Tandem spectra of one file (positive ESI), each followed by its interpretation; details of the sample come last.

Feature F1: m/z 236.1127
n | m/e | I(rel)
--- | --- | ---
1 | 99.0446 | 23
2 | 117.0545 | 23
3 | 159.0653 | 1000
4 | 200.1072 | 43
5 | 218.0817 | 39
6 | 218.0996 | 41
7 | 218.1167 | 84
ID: Likely triacetin, CC(=O)OCC(COC(C)=O)OC(C)=O (C9H14O6, [M+NH4]+). Eluted at 1.8 min.
Peaks:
- 159.0653 = C7H11O4+
Candidates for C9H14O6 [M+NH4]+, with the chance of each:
- triacetin, CC(=O)OCC(COC(C)=O)OC(C)=O (81%)
- 1,1-diacetyloxypropan-2-yl acetate, CC(=O)OC(C)C(OC(C)=O)OC(C)=O (4%)
- none of these (15%)

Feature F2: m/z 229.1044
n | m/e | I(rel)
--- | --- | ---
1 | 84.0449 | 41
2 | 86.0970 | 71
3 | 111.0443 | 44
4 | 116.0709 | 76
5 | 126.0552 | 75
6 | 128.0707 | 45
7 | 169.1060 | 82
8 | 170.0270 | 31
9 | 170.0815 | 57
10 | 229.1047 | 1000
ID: Small ions: 170.0815 C8H12NO3+. No confident formula. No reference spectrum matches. Eluted at 1.3 min.

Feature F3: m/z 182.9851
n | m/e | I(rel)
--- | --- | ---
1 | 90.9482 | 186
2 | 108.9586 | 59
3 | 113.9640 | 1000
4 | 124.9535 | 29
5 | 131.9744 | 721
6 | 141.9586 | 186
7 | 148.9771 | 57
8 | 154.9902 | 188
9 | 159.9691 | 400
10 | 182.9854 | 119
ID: Reads as inorganic or metal-containing ion. Eluted at 1.5 min.

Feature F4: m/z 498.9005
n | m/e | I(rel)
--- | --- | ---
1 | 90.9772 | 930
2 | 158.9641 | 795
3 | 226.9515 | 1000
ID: Probably not a sample metabolite as such: salt cluster ion, C7H3O10F6Na6+. Eluted at 0.7 min.

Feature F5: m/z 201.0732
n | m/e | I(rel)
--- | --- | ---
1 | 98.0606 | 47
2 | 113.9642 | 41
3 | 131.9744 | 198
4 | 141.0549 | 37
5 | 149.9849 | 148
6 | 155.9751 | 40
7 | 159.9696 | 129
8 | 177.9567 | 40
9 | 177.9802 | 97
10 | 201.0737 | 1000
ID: Ion formula probably C7H14NaO5+. This spectrum alone may not be enough to confirm it. Eluted at 1.3 min.

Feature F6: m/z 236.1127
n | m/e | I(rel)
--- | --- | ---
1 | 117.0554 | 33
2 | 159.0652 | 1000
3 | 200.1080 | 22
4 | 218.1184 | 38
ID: Likely triacetin, CC(=O)OCC(COC(C)=O)OC(C)=O (C9H14O6, [M+NH4]+). Eluted at 1.6 min.
Peaks:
- 159.0652 = C7H11O4+
Candidates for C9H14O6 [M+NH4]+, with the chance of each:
- triacetin, CC(=O)OCC(COC(C)=O)OC(C)=O (82%)
- 1,1-diacetyloxypropan-2-yl acetate, CC(=O)OC(C)C(OC(C)=O)OC(C)=O (4%)
- none of these (14%)

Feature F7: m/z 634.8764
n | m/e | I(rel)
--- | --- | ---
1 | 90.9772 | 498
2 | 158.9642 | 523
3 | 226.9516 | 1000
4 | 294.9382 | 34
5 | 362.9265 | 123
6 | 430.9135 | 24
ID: Reads as inorganic or metal-containing ion. Eluted at 0.8 min.

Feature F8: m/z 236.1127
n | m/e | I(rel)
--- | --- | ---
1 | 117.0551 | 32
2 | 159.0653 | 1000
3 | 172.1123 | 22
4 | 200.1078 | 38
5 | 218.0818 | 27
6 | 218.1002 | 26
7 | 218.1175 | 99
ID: Likely triacetin, CC(=O)OCC(COC(C)=O)OC(C)=O (C9H14O6, [M+NH4]+). Eluted at 1.4 min.
Peaks:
- 159.0653 = C7H11O4+
Candidates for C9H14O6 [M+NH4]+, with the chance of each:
- triacetin, CC(=O)OCC(COC(C)=O)OC(C)=O (82%)
- 1,1-diacetyloxypropan-2-yl acetate, CC(=O)OC(C)C(OC(C)=O)OC(C)=O (4%)
- none of these (14%)

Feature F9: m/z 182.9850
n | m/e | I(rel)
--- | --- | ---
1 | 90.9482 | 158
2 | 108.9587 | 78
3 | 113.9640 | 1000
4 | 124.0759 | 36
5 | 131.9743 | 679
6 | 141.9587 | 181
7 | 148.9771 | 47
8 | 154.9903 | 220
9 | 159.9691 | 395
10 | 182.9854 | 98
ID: Reads as inorganic or metal-containing ion. Eluted at 1.5 min.

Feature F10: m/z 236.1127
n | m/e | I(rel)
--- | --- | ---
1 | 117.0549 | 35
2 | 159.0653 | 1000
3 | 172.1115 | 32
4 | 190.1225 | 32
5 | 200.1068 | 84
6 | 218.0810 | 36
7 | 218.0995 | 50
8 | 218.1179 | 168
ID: Likely triacetin, CC(=O)OCC(COC(C)=O)OC(C)=O (C9H14O6, [M+NH4]+). Eluted at 1.3 min.
Peaks:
- 159.0653 = C7H11O4+
Candidates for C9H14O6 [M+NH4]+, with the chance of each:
- triacetin, CC(=O)OCC(COC(C)=O)OC(C)=O (81%)
- 1,1-diacetyloxypropan-2-yl acetate, CC(=O)OC(C)C(OC(C)=O)OC(C)=O (4%)
- none of these (15%)

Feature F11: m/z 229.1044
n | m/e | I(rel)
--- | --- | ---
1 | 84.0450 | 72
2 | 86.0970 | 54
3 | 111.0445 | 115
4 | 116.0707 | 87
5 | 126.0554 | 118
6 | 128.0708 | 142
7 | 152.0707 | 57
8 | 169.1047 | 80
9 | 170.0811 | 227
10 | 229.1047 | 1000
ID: Small ions: 152.0707 C8H10NO2+. No confident formula. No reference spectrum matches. Eluted at 1.2 min.

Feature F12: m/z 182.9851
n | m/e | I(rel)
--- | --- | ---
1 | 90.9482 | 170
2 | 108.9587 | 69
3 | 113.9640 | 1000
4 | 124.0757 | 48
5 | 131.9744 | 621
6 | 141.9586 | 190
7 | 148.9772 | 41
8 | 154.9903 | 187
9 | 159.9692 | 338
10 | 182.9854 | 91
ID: Probably not a sample metabolite as such: iron adduct ion, FeC5H7N2O2+. Eluted at 1.4 min.

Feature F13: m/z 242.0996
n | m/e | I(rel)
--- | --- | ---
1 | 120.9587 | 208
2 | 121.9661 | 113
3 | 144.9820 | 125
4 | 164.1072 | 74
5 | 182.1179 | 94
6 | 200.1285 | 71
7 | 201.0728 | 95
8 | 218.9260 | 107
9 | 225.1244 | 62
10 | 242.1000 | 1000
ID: Ion formula probably C9H17NNaO5+. A better scan would help confirm this. Eluted at 1.1 min.

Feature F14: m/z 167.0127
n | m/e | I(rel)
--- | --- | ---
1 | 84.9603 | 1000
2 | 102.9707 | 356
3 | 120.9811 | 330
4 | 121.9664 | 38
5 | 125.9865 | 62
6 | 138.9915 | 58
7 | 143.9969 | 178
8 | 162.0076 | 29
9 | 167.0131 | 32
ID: Reads as inorganic or metal-containing ion. Eluted at 1.8 min.

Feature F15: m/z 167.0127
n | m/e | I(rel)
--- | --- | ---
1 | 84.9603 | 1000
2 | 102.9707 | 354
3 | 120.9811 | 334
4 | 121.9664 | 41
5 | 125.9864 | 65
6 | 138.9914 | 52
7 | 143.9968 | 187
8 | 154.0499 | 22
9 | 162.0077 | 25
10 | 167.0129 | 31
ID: Reads as inorganic or metal-containing ion. Eluted at 1.3 min.

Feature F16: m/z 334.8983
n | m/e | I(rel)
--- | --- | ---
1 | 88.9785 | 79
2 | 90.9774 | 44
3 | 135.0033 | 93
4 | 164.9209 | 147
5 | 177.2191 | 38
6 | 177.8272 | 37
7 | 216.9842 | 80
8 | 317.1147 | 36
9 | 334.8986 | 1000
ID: Reads as inorganic or metal-containing ion. Eluted at 0.9 min.

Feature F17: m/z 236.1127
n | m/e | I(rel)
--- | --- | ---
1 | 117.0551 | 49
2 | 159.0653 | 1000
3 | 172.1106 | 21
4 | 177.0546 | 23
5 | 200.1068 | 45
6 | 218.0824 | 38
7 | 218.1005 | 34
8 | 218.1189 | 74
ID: Likely triacetin, CC(=O)OCC(COC(C)=O)OC(C)=O (C9H14O6, [M+NH4]+). Eluted at 1.7 min.
Peaks:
- 159.0653 = C7H11O4+
- 117.0551 = C5H9O3+
Candidates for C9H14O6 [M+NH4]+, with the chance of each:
- triacetin, CC(=O)OCC(COC(C)=O)OC(C)=O (81%)
- 1,1-diacetyloxypropan-2-yl acetate, CC(=O)OC(C)C(OC(C)=O)OC(C)=O (4%)
- none of these (15%)

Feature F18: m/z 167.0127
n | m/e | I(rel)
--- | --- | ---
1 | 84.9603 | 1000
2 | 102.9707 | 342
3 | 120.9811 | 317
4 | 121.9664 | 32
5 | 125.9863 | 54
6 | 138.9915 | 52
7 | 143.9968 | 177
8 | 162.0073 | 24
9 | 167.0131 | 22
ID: Reads as inorganic or metal-containing ion. Eluted at 1.8 min.

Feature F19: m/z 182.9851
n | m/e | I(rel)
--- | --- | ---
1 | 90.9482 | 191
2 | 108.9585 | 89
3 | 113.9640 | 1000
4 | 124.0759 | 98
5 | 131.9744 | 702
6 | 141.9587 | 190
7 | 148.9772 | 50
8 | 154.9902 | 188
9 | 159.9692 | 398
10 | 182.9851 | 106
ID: Probably not a sample metabolite as such: iron adduct ion, FeC5H7N2O2+. Eluted at 1.8 min.

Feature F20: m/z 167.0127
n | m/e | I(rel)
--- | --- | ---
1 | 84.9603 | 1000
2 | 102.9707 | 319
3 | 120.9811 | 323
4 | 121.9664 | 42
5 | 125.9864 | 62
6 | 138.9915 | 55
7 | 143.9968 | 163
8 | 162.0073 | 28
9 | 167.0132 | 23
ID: Reads as inorganic or metal-containing ion. Eluted at 1.7 min.

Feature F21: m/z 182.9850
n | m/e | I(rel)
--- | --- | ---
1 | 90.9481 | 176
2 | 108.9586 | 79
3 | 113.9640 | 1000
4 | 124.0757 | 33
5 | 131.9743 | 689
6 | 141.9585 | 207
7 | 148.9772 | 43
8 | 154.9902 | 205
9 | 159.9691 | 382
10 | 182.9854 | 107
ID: Reads as inorganic or metal-containing ion. Eluted at 1.6 min.

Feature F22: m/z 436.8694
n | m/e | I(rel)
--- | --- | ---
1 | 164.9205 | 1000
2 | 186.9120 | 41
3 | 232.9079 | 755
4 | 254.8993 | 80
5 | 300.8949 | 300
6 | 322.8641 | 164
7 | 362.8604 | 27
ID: Reads as inorganic or metal-containing ion. Eluted at 0.7 min.

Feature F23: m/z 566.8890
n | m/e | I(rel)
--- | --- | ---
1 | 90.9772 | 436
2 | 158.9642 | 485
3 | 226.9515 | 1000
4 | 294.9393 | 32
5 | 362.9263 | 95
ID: Reads as inorganic or metal-containing ion. Eluted at 0.9 min.

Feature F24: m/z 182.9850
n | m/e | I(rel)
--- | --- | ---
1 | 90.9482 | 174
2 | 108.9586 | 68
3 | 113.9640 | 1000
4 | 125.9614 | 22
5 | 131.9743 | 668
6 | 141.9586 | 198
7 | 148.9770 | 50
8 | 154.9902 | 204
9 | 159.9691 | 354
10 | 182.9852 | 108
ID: Reads as inorganic or metal-containing ion. Eluted at 0.5 min.

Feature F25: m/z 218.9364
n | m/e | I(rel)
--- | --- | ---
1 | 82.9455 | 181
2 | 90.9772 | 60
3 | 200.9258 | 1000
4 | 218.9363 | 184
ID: Reads as inorganic or metal-containing ion. A better scan would help confirm this. Eluted at 0.9 min.

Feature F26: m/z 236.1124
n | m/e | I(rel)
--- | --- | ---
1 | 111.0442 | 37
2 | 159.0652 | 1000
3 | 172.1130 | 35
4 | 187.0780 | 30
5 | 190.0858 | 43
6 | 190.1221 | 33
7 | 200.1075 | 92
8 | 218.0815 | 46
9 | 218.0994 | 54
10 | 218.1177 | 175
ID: Likely triacetin, CC(=O)OCC(COC(C)=O)OC(C)=O (C9H14O6, [M+NH4]+). Eluted at 1.1 min.
Peaks:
- 159.0652 = C7H11O4+
Candidates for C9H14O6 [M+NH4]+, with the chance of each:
- triacetin, CC(=O)OCC(COC(C)=O)OC(C)=O (79%)
- 1,1-diacetyloxypropan-2-yl acetate, CC(=O)OC(C)C(OC(C)=O)OC(C)=O (4%)
- none of these (17%)

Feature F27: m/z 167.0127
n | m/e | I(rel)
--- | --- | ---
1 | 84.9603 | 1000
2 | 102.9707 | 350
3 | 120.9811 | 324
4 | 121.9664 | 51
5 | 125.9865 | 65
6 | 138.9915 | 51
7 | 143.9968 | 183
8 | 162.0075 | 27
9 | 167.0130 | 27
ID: Reads as inorganic or metal-containing ion. Eluted at 1.4 min.

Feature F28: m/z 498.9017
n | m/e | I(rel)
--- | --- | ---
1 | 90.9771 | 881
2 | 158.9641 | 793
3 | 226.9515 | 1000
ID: Probably not a sample metabolite as such: salt cluster ion, C7H3O10F6Na6+. Eluted at 0.8 min.

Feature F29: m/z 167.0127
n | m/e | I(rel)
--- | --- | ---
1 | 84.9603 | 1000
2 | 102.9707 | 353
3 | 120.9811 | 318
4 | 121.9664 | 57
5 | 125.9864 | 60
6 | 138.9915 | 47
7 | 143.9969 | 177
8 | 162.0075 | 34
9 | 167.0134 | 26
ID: Reads as inorganic or metal-containing ion. Eluted at 1.5 min.

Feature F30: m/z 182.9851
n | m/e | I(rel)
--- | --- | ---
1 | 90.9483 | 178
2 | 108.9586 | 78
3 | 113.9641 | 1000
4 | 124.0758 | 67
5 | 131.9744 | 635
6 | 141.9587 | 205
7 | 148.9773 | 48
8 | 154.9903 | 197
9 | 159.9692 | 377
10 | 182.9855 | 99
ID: Probably not a sample metabolite as such: iron adduct ion, FeC5H7N2O2+. Eluted at 1.3 min.

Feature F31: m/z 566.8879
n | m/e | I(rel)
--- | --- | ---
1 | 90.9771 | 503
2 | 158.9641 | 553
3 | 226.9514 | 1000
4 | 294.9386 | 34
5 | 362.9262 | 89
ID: Reads as inorganic or metal-containing ion. Eluted at 0.7 min.

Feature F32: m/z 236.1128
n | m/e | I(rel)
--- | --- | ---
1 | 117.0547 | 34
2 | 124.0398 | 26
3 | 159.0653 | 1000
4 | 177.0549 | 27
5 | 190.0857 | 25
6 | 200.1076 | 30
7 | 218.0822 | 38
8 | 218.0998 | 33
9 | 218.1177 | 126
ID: Likely triacetin, CC(=O)OCC(COC(C)=O)OC(C)=O (C9H14O6, [M+NH4]+). Eluted at 1.9 min.
Peaks:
- 159.0653 = C7H11O4+
Candidates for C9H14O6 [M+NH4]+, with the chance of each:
- triacetin, CC(=O)OCC(COC(C)=O)OC(C)=O (81%)
- 1,1-diacetyloxypropan-2-yl acetate, CC(=O)OC(C)C(OC(C)=O)OC(C)=O (4%)
- none of these (15%)

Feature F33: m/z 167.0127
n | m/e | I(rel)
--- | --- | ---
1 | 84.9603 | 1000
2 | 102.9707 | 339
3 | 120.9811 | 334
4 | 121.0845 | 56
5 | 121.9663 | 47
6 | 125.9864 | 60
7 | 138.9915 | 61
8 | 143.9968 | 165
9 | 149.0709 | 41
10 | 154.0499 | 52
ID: Reads as inorganic or metal-containing ion. Eluted at 1.2 min.

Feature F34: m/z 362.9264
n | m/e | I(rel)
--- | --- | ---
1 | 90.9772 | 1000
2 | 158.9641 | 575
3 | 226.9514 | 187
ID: Reads as inorganic or metal-containing ion. Eluted at 0.8 min.

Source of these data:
Source given for the study: environmental samples
Mass spectrometer: Q Exactive
Preparation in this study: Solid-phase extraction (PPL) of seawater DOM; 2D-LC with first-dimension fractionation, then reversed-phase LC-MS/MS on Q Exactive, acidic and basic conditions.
This injection: method: acidic mobile phase; setting: surface seawater, pier; material: seawater dissolved organic matter
Study: 2D-DOM I
